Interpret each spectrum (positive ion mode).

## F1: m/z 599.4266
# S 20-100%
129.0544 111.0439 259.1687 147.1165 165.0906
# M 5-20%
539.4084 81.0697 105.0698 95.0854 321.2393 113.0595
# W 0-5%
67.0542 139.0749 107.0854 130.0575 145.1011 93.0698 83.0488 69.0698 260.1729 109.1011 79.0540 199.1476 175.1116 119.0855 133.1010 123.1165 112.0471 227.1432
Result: By mass alone: 147.1165 C11H15+, 129.0544 C6H9O3+, 113.0595 C6H9O2+, 111.0439 C6H7O2+, 105.0698 C8H9+, 95.0854 C7H11+, 81.0697 C6H9+. No formula scored well. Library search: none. Observed at 10.0 min.

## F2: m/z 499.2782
# S 20-100%
499.2792 [C28H39N2O6+ (precursor)] 296.0646 356.2209 [C22H30NO3+] 281.1488 [C14H21N2O4+] 459.1763
# M 5-20%
138.0910 [C8H12NO+] 357.2241 327.1580 [C20H23O4+] 384.2161 [C23H30NO4+] 116.0703 [C5H10NO2+] 84.0806 [C5H10N+] 328.1617 70.0650 [C4H8N+]
# W 0-5%
156.1016 [C8H14NO2+] 81.0697 [C6H9+] 402.2265 [C23H32NO5+] 182.0806 297.0724 301.1659 69.0698 199.1149 198.1115 291.1951 149.1323 253.1549 135.1165 471.2832 107.0854 59.0604 95.0853
Result: C28H39N2O6+; most likely C28H38N2O6 as [M+H]+. No structure assigned. Likely class: Carboxylic acids and derivatives. This scan alone may not settle the call. (p = 0.84). Observed at 6.3 min.

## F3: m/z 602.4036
# S 20-100%
602.4042 [C35H56NO7+ (precursor)] 60.0445 [C2H6NO+]
# M 5-20%
280.2629 [C18H34NO+] 298.2734 [C18H36NO2+] 584.3930 [C35H54NO6+] 81.0697 [C6H9+] 95.0853 [C7H11+] 67.0542 [C5H7+]
# W 0-5%
69.0698 [C5H9+] 326.2681 [C19H36NO3+] 109.1010 [C8H13+] 133.1010 [C10H13+] 83.0854 74.0599 93.0697 233.1166 147.1164 217.1216 107.0853 105.0697 121.1010 56.0497 79.0541 396.2730 97.1010 119.0853 130.0497 112.0391 263.2357 55.0544 262.2521 91.0540 57.0701 72.0443 250.2524 394.2581
Result: Tentative composition C35H56NO7+. (p = 0.81). Observed at 7.1 min.

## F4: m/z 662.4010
# S 20-100%
662.3998 [C38H57NNaO7+ (precursor)] 602.3797 [C36H53NNaO5+]
# M 5-20%
309.1088 [C17H18NaO4+] 369.1294 [C19H22NaO6+] 316.2601 [C19H35NNaO+] 603.3831 644.4529
# W 0-5%
495.2637 439.2020 551.3258 60.0445 [C2H6NO+] 465.2998 [C30H41O4+] 95.0853 [C7H11+] 370.1319 383.1403 69.0698 [C5H9+] 607.3907 137.1322 [C10H17+] 86.0598 [C4H8NO+] 310.1131 220.0938 [C10H15NNaO3+] 57.0700 [C4H9+] 645.4577 83.0853 [C6H11+] 317.2647 353.1365 81.0696 [C6H9+] 543.3451 351.1425 109.1009 294.2778 147.1166 334.1401 121.1007 352.1491 93.0695
Result: Tentative composition C38H57NNaO7+. (p = 0.84). Observed at 8.5 min.

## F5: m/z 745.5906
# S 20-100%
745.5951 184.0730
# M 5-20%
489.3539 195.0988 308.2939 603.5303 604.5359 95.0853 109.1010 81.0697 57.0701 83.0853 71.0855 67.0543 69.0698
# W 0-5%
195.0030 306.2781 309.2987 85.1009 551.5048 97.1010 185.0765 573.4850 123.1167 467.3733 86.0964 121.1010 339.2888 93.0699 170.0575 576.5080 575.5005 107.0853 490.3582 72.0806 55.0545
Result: By mass alone: 123.1167 C9H15+, 121.1010 C9H13+, 109.1010 C8H13+, 107.0853 C8H11+, 97.1010 C7H13+, 95.0853 C7H11+, 93.0699 C7H9+, 86.0964 C5H12N+, 85.1009 C6H13+, 83.0853 C6H11+, 81.0697 C6H9+, 72.0806 C4H10N+, 71.0855 C5H11+, 69.0698 C5H9+, 67.0543 C5H7+, 57.0701 C4H9+, 55.0545 C4H7+. No formula scored well. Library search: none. Observed at 9.9 min.

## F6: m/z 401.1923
# S 20-100%
146.0808 60.0445 341.1711 [C19H26NaO4+] 401.1920 [C21H30NaO6+ (precursor)] 300.2889 282.2784 111.0438 [C6H7O2+] 95.0853 [C7H11+] 128.0703 281.1504 [C17H22NaO2+] 81.0697 [C6H9+]
# M 5-20%
109.1009 [C8H13+] 107.0853 [C8H11+] 119.0852 [C9H11+] 121.1008 [C9H13+] 93.0697 [C7H9+] 259.1688 [C17H23O2+] 145.1009 [C11H13+] 159.1164 [C12H15+] 133.1008 [C10H13+] 67.0542 [C5H7+] 342.1743 105.0697 [C8H9+] 201.1633 [C15H21+] 135.1165 [C10H15+] 147.1165 [C11H15+] 123.0801 [C8H11O+] 69.0698 [C5H9+] 87.0439 [C4H7O2+] 149.1321 [C11H17+] 384.3089 336.2879 270.2788 365.2470 383.2578 157.1006 [C12H13+]
Result: Tentative composition C21H30NaO6+. (p = 0.59). Observed at 6.1 min.

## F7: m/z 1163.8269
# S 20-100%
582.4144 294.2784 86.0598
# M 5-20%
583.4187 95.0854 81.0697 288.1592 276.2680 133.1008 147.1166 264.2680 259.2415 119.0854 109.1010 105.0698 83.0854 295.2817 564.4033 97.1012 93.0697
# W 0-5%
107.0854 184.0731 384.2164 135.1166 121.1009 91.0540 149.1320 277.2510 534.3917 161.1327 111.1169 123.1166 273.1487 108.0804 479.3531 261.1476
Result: The ion at 582.4144 would be the monomer if this is a proton-bound dimer. By mass alone: 147.1166 C11H15+, 133.1008 C10H13+, 119.0854 C9H11+, 109.1010 C8H13+, 105.0698 C8H9+, 97.1012 C7H13+, 95.0854 C7H11+, 93.0697 C7H9+, 86.0598 C4H8NO+, 83.0854 C6H11+, 81.0697 C6H9+. No formula scored well. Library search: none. Observed at 9.1 min.

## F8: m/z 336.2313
# S 20-100%
130.0648 [C9H8N+]
# M 5-20%
89.0595 229.9588 151.0961 313.0685 131.0682
# W 0-5%
336.2291 [C23H30NO+ (precursor)] 238.9952 57.0700 [C4H9+] 133.0857 295.0579 319.2823 71.0854 81.0697 85.1010 95.0852
Result: C23H30NO+; most likely C23H29NO as [M+H]+. No structure assigned. (p = 0.77). Observed at 7.3 min.
Chance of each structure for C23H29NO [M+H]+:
- Polysin, CC1(C)C(=O)CCC2(C)C1CCC1(C)C2Cc2cc3ccccc3n21, p=0.11
- 1-isocyano-4-[2-[4-[(2R)-octan-2-yl]oxyphenyl]ethyl]benzene, [C-]#[N+]c1ccc(CCc2ccc(OC(C)CCCCCC)cc2)cc1, p=0.06
- other, p=0.83

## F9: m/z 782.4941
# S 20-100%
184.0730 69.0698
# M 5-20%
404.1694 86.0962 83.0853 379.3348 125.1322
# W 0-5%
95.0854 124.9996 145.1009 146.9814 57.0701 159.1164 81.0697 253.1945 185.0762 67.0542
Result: By mass alone: 125.1322 C9H17+, 86.0962 C5H12N+, 83.0853 C6H11+, 69.0698 C5H9+. No formula scored well. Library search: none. Observed at 10.6 min.

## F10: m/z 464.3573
# S 20-100%
171.1375 [C10H19O2+]
# M 5-20%
57.0706 [C4H9+] 172.1407
# W 0-5%
69.0698 423.2858
Result: Likely Tetraethylene glycol di(2-ethylhexanoate), CCCCC(CC)C(=O)OCCOCCOCCOCCOC(=O)C(CC)CCCC (C24H46O7, [M+NH4]+). (p = 0.75). Observed at 8.2 min.
Chance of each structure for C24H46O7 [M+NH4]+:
- Tetraethylene glycol di(2-ethylhexanoate), CCCCC(CC)C(=O)OCCOCCOCCOCCOC(=O)C(CC)CCCC, p=0.75
- other, p=0.25

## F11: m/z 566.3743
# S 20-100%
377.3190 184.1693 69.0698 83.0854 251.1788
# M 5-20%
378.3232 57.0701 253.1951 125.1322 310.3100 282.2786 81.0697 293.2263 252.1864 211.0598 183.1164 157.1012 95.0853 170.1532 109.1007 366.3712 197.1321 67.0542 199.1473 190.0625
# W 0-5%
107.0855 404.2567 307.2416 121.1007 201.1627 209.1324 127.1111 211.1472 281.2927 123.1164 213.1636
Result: By mass alone: 157.1012 C12H13+, 125.1322 C9H17+, 109.1007 C8H13+, 95.0853 C7H11+, 83.0854 C6H11+, 81.0697 C6H9+, 69.0698 C5H9+, 67.0542 C5H7+, 57.0701 C4H9+. No formula scored well. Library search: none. Observed at 10.4 min.

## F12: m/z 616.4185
# S 20-100%
294.2784 [C19H36NO+] 616.4226 [C36H58NO7+ (precursor)] 86.0598 [C4H8NO+] 59.0486 [C3H7O+] 95.0853 [C7H11+] 69.0691 [C5H9+] 81.0697 [C6H9+]
# M 5-20%
147.1165 [C11H15+] 109.1010 [C8H13+] 105.0697 [C8H9+] 133.1009 [C10H13+] 83.0854 [C6H11+] 119.0852 [C9H11+] 97.1010 [C7H13+] 276.2680 [C19H34N+] 67.0535 [C5H7+] 57.0694 [C4H9+] 259.2415 [C19H31+] 295.2820 79.0541 [C6H7+] 93.0697 [C7H9+] 91.0541 [C7H7+] 264.2681 [C18H34N+] 121.1011 [C9H13+] 107.0853 [C8H11+] 55.0538 [C4H7+] 161.1320 [C12H17+] 304.1529 [C17H22NO4+] 598.4059 135.1166 [C10H15+] 56.0490 [C3H6N+] 173.1531 [C10H21O2+] 123.1163 [C9H15+] 361.2485 60.0438 [C2H6NO+] 71.0847 [C5H11+]
Result: Tentative composition C36H58NO7+. (p = 0.62). Observed at 7.3 min.

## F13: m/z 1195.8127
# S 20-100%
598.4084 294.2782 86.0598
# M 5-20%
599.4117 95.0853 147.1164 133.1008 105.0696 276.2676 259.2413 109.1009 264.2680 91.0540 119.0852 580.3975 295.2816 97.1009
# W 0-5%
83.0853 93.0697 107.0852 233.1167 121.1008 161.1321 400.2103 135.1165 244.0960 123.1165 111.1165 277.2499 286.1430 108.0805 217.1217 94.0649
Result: The ion at 598.4084 would be the monomer if this is a proton-bound dimer. By mass alone: 147.1164 C11H15+, 133.1008 C10H13+, 119.0852 C9H11+, 109.1009 C8H13+, 105.0696 C8H9+, 97.1009 C7H13+, 95.0853 C7H11+, 91.0540 C7H7+, 86.0598 C4H8NO+. No formula scored well. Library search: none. Observed at 7.6 min.

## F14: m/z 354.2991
# S 20-100%
276.2679 [C19H34N+] 321.2321 60.0445 [C2H6NO+] 95.0853 [C7H11+] 81.0697 [C6H9+] 69.0698 [C5H9+] 259.2413 [C19H31+] 105.0697 [C8H9+] 67.0542 [C5H7+] 93.0697 [C7H9+] 147.1164 [C11H15+] 107.0853 [C8H11+]
# M 5-20%
109.1009 [C8H13+] 79.0540 [C6H7+] 133.1009 [C10H13+] 156.1015 [C8H14NO2+] 119.0852 [C9H11+] 121.1008 [C9H13+] 83.0853 [C6H11+] 97.1010 [C7H13+] 135.1167 [C10H15+] 261.2209 [C18H29O+] 57.0700 [C4H9+] 96.0805 [C6H10N+] 91.0539 [C7H7+] 149.1319 [C11H17+] 318.2773 [C21H36NO+] 108.0804 [C7H10N+] 161.1323 [C12H17+] 322.2351 123.1165 [C9H15+] 71.0854 [C5H11+] 55.0544 [C4H7+] 147.0434 97.0646 [C6H9O+] 163.1477 [C12H19+]
Result: C21H40NO3+; most likely C21H39NO3 as [M+H]+. No structure assigned. (p = 0.89). Observed at 6.9 min.

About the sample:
Source: Alternaria
MS platform: Q Exactive
Method: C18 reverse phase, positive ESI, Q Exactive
Extract: ethyl acetate
Material: fungal culture extract
Time: 3 weeks
Project: Chemical and Genetic Fungal Diversity
Accession: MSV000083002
